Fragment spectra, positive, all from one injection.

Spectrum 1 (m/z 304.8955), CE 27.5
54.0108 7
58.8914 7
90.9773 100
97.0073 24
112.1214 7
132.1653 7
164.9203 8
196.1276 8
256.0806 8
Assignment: Likely inorganic or metal-containing ion. This scan alone may not settle the call. (p = 0.78). RT = 2014 s

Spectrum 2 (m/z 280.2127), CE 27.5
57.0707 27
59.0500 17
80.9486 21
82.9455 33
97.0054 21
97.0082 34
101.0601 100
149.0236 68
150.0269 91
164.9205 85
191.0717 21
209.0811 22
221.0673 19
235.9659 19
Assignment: Best ion formula, uncertain: C13H30NO5+. The spectrum may be mixed. RT = 2011 s

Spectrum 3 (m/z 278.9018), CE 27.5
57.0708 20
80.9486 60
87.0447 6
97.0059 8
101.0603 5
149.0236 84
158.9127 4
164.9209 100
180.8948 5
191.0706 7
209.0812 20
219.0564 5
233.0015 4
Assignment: Small ions: 57.0708 C4H9+. Formula: undetermined. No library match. The spectrum may be mixed. RT = 2008 s

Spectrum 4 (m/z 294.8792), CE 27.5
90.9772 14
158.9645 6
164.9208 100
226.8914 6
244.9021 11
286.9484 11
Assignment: Likely inorganic or metal-containing ion. (p = 0.80). RT = 2007 s

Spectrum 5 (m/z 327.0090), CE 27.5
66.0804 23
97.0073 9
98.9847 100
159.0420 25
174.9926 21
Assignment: Best ion formula, uncertain: C9H19Cl3O4P+. RT = 2007 s

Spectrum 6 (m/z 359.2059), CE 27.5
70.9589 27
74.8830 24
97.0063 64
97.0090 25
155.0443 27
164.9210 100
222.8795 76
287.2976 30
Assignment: Best ion formula, uncertain: C21H28NO4+. The selected precursor is its M+1 isotope peak. The spectrum may be mixed. RT = 2009 s

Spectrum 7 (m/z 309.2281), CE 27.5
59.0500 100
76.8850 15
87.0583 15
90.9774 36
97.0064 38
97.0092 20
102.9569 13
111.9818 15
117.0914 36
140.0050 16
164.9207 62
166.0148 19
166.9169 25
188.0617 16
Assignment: Tentatively PPG (5), CC(O)COC(C)COC(C)COC(C)COC(C)CO (C15H32O6, [M+H]+). Much of the strong signal is not assigned to this ion. RT = 2020 s

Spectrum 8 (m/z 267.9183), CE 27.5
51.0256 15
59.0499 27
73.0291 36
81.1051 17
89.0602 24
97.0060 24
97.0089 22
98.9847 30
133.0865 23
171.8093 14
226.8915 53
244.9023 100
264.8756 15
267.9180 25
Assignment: Likely inorganic or metal-containing ion. (p = 0.80) The spectrum may be mixed. RT = 2027 s

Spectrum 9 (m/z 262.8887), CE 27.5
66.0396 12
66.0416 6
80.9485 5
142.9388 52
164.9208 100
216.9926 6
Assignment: Likely inorganic or metal-containing ion. (p = 0.80). RT = 2015 s

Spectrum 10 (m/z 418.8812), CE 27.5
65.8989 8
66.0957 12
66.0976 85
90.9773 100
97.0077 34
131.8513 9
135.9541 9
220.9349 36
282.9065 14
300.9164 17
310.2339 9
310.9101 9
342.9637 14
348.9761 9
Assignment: Likely inorganic or metal-containing ion. (p = 0.80). RT = 2027 s

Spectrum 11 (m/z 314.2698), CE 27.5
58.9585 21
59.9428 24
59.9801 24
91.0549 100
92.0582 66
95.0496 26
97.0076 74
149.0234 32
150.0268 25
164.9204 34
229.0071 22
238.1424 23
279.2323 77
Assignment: A weak lead: FA 18:2;O, C18H32O3, [M+NH4]+. Much of the strong signal is not assigned to this ion. The spectrum may be mixed. RT = 2006 s

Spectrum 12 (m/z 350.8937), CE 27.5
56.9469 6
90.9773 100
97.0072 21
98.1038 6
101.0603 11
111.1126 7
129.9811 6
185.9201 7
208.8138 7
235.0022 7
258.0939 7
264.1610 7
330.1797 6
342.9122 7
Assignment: Likely inorganic or metal-containing ion. (p = 0.80). RT = 2018 s

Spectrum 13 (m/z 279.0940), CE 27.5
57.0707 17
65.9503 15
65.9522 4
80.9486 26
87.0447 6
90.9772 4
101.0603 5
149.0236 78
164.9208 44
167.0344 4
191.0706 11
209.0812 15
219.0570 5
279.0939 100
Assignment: Best ion formula, uncertain: C18H16OP+. Much of the strong signal is not assigned to this ion. The spectrum may be mixed. RT = 2013 s

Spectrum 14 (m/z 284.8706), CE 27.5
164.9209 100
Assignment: Likely inorganic or metal-containing ion. (p = 0.80). RT = 2016 s

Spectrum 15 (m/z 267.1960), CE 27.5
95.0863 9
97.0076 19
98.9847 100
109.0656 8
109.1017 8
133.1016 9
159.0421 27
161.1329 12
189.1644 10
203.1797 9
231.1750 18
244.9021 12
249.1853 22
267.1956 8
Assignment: C16H27O3+; most likely C16H26O3 as [M+H]+. No structure assigned. Much of the strong signal is not assigned to this ion. The spectrum may be mixed. RT = 2026 s

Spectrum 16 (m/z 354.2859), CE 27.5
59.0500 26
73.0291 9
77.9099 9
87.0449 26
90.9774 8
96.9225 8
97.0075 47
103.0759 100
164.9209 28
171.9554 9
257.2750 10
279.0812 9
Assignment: Tentatively CCCCOCCOCCOCOCCOCCOCCCC (C17H36O6, [M+NH4]+). This scan alone may not settle the call. (p = 0.56). RT = 2014 s.
Ranked candidates for C17H36O6 [M+NH4]+: 0.56 CCCCOCCOCCOCOCCOCCOCCCC; 0.44 none of these

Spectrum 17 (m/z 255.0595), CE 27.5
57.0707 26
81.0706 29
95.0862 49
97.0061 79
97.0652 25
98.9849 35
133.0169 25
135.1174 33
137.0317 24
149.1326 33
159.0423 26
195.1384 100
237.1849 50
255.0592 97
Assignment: Formula: undetermined. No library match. The spectrum may be mixed. RT = 2016 s

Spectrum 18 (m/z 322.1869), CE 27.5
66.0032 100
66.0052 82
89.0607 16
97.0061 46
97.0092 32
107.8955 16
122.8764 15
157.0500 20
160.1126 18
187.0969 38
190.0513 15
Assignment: Small ions: 89.0607 C4H9O2+. Possible markers: 89.0607 (polyethylene glycol unit). Formula: undetermined. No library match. RT = 2021 s

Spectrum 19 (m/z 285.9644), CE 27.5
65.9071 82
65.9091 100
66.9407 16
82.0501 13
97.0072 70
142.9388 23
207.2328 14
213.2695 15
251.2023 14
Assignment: Likely inorganic or metal-containing ion. (p = 0.80) The spectrum may be mixed. RT = 2014 s

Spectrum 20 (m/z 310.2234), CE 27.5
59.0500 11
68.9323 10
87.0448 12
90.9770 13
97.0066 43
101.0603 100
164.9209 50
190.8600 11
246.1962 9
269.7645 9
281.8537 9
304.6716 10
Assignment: Small ions: 101.0603 C5H9O2+, 87.0448 C4H7O2+, 59.0500 C3H7O+. Formula: undetermined. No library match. RT = 2019 s

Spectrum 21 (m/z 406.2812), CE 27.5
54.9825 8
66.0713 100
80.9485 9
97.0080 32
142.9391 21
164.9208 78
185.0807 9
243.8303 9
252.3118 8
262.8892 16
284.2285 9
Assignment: Best ion formula, uncertain: C20H40NO7+. The call may need more than this one scan. Much of the strong signal is not assigned to this ion. RT = 2025 s

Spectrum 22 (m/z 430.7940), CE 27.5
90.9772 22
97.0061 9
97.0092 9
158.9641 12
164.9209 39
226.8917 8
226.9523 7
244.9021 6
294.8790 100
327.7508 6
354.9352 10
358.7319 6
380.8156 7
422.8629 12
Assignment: Likely inorganic or metal-containing ion. (p = 0.80) The spectrum may be mixed. RT = 2017 s

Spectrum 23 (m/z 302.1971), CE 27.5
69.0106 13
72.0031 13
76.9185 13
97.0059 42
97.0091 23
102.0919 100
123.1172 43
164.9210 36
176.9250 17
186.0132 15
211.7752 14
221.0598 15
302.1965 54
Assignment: Small ions: 123.1172 C9H15+, 102.0919 C5H12NO+. Formula: undetermined. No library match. The spectrum may be mixed. RT = 2020 s

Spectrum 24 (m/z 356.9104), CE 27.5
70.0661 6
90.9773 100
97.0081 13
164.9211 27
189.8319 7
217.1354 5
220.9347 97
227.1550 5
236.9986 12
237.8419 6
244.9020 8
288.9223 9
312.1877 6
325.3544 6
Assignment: Likely inorganic or metal-containing ion. This scan alone may not settle the call. (p = 0.78). RT = 2022 s

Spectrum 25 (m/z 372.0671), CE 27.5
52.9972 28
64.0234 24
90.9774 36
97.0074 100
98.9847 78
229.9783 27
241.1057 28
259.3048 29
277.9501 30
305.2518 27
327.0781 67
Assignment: Candidate ion formulas, none certain: C15H19NO6PS+ 0.54. Top candidate: [M+H]+ of C15H18NO6PS. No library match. The spectrum may be mixed. RT = 2010 s

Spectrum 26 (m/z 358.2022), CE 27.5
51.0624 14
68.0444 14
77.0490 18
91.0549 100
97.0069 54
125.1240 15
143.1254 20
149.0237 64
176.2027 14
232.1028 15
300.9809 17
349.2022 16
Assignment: Best ion formula, uncertain: C21H28NO4+. Much of the strong signal is not assigned to this ion. RT = 2026 s

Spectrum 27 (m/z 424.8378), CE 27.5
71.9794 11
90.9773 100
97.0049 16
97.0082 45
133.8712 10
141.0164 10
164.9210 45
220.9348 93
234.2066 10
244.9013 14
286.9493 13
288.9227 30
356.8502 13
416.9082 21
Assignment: Likely inorganic or metal-containing ion. (p = 0.80) The spectrum may be mixed. RT = 2008 s

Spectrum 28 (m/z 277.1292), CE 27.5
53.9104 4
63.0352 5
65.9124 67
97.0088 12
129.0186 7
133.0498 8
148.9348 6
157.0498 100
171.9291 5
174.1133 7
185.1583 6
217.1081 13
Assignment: Neutral losses: C2H4O2 to 217.1081. [M+H]+ of C12H20O7, probably Triethyl citrate, CCOC(=O)CC(O)(CC(=O)OCC)C(=O)OCC. (p = 0.74). RT = 2012 s.
Ranked candidates for C12H20O7 [M+H]+: 0.74 Triethyl citrate, CCOC(=O)CC(O)(CC(=O)OCC)C(=O)OCC; 0.26 none of these

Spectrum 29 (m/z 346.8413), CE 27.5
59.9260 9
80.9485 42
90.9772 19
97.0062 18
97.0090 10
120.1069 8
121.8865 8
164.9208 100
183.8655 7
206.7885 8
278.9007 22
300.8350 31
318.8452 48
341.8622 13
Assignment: Likely inorganic or metal-containing ion. (p = 0.80). RT = 2016 s

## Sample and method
Species: Homo sapiens
Acquired on: Thermo Q Exactive Orbitrap
Treatment: adipogenic differentiation cocktail
Strain: TERT-hWA
Extract: hexane phase
Material: Adipocyte spheroids
Method: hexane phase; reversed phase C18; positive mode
Time: day 12
Title: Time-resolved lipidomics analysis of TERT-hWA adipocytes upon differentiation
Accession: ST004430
